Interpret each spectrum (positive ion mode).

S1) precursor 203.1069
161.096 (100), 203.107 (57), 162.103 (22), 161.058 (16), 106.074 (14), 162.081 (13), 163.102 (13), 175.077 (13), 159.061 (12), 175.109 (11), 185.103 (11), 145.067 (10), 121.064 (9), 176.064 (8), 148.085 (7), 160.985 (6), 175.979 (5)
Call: Ion C13H15O2+, likely [M+H]+ of C13H14O2; structure open. Retention 364 s.
Possible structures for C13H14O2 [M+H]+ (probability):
octadecanoyl-[ACP], C=C(C)C1Cc2cc(C(C)=O)ccc2O1 (32%)
none of these (68%)

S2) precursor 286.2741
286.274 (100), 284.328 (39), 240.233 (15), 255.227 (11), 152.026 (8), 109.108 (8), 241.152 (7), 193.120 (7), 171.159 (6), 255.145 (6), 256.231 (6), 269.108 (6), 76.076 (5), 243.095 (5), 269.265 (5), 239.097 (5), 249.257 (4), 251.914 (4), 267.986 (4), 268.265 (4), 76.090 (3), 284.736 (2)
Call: Tentative composition C17H36NO2+. A better scan would help confirm this. Retention 387 s.

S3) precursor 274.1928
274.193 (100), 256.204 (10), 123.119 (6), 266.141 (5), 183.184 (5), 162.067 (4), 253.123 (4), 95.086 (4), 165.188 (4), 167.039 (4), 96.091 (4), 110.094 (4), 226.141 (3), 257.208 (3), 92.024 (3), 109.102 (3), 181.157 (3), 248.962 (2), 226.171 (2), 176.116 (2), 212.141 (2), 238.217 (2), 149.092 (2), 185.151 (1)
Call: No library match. No formula scored well. Mass differences fit HCl to 238.217. Fragments with one fitting formula: 123.119 C9H15+. Retention 394 s.

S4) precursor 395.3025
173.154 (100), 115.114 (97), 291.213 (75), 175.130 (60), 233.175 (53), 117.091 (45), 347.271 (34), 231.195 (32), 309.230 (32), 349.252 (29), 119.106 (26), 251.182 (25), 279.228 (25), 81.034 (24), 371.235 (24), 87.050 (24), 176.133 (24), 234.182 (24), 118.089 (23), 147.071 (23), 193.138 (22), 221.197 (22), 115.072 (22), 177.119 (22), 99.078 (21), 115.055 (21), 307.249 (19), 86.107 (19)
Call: Tentative composition C20H43O7+. A better scan would help confirm this. Some main peaks are unassigned, so the spectrum may be mixed. Retention 446 s.

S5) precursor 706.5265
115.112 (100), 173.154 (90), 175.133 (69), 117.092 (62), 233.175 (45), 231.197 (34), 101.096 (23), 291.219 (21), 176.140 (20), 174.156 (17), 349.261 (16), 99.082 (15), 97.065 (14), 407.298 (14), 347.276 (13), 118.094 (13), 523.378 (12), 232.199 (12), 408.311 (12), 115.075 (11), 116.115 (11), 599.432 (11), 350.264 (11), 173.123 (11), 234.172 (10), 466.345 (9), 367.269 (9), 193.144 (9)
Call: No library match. Tentative formulas, best first: C41H72NO8+ 0.41. Fragments with one fitting formula: 99.082 C6H11O+. Retention 555 s.

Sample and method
Sample origin: Homo sapiens
Instrument: maXis
Sample: material: skin swab, armpit; time: Week 10; clinical group: healthy; method: reverse phase C18, positive ESI, Maxis Impact II
Data set: Lululemon clothes study
